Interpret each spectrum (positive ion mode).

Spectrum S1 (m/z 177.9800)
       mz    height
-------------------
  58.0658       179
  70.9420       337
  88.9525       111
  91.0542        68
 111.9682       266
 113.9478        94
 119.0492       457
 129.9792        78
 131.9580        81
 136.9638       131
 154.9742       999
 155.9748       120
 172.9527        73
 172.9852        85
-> Reads as inorganic or metal-containing ion. Retention 854 s.

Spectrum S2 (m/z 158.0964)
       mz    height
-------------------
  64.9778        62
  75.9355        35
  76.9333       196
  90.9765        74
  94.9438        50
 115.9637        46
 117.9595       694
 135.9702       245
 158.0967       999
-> Reads as inorganic or metal-containing ion. Retention 835 s.

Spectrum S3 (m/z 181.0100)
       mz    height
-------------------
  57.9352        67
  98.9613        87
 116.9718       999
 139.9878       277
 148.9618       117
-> Reads as inorganic or metal-containing ion. Retention 844 s.

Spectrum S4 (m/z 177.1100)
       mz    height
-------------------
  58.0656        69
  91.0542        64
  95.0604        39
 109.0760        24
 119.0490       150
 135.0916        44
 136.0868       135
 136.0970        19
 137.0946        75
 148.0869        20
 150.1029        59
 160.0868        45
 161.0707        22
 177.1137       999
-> No confident formula. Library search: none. Retention 831 s.

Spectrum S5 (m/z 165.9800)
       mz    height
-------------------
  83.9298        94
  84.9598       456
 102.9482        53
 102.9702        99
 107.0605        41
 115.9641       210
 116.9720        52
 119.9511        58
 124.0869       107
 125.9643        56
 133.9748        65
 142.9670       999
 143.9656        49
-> Reads as inorganic or metal-containing ion. Retention 859 s.

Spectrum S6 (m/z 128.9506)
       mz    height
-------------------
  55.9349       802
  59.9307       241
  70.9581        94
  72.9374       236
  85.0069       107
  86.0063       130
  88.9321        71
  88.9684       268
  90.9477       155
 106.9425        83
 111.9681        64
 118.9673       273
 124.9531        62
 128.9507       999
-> Reads as inorganic or metal-containing ion. Retention 853 s.

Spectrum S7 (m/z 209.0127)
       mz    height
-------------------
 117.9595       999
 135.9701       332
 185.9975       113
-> Reads as inorganic or metal-containing ion. Retention 848 s.

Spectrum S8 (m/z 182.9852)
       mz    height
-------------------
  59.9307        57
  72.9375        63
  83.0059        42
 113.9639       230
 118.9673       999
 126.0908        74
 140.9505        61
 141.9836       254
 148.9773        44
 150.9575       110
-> Reads as inorganic or metal-containing ion. Retention 608 s.

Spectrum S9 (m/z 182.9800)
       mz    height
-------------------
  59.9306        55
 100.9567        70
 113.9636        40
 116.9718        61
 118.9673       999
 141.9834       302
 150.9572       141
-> Reads as inorganic or metal-containing ion. Retention 367 s.

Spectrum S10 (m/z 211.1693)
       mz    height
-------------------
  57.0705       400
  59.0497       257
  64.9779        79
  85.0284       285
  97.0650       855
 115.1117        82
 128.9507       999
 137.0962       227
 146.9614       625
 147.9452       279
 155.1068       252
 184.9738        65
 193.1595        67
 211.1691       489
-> C13H23O2+; most likely C13H22O2 as [M+H]+. No structure assigned. Retention 629 s.
Peaks: 57.0705: C4H9+; 59.0497: C3H7O+; 85.0284: C4H5O2+; 97.0650: C6H9O+; 115.1117: C7H15O+ loss of C6H8O; 137.0962: C9H13O+ loss of C4H10O; 155.1068: C9H15O2+ loss of C4H8; 193.1595: C13H21O+ loss of H2O; 211.1691: precursor

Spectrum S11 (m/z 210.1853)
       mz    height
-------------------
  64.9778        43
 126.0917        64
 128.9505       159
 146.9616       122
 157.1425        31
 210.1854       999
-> Ion formula probably C13H24NO+. A better scan would help confirm this. Retention 616 s.

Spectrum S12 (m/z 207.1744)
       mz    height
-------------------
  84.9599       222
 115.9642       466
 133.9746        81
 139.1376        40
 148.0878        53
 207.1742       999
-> Ion formula probably C14H23O+. The call may need more than this one scan. Retention 610 s.

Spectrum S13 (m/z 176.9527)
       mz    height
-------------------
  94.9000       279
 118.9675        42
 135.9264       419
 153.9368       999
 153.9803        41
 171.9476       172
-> Reads as inorganic or metal-containing ion. Retention 843 s.

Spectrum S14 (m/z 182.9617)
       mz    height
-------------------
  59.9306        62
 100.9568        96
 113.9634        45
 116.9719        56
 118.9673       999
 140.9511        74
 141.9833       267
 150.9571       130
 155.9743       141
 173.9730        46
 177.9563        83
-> Reads as inorganic or metal-containing ion. Retention 835 s.

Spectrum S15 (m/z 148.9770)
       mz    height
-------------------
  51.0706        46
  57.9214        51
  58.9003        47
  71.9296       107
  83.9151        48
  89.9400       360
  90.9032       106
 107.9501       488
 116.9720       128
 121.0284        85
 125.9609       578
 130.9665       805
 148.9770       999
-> Reads as inorganic or metal-containing ion. Retention 467 s.

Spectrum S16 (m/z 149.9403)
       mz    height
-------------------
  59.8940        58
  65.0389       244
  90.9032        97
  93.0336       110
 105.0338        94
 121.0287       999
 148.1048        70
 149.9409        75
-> No confident formula. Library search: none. Retention 635 s.

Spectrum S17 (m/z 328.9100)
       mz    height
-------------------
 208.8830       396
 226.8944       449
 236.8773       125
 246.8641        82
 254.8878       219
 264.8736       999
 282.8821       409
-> Reads as inorganic or metal-containing ion. Retention 848 s.

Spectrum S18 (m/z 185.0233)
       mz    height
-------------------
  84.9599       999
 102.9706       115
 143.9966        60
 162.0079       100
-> Probably not a sample metabolite as such: calcium adduct ion, CaC5H9N2O3+. Retention 878 s.

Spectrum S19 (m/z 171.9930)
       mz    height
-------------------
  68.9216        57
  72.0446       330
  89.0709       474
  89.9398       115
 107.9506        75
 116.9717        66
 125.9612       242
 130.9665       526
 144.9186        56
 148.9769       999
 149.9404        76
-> Reads as inorganic or metal-containing ion. Retention 436 s.

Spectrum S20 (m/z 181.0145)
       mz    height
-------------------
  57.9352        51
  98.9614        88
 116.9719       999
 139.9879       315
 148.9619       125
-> Reads as inorganic or metal-containing ion. Retention 814 s.

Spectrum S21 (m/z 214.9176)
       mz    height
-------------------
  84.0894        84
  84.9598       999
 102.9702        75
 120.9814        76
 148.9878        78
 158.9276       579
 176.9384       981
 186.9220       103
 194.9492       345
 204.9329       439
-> Reads as inorganic or metal-containing ion. Retention 411 s.

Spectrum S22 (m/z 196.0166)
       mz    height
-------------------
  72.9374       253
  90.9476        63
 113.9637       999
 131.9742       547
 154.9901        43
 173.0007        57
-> Reads as inorganic or metal-containing ion. Retention 855 s.

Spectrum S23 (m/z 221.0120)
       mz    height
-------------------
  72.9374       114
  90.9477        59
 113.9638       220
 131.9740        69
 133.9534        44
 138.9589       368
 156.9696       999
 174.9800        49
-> Reads as inorganic or metal-containing ion. Retention 369 s.

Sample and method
Acquired on: Q Exactive
Method: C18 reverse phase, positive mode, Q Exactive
Run type: blank
Project: ONR Primary - Stool
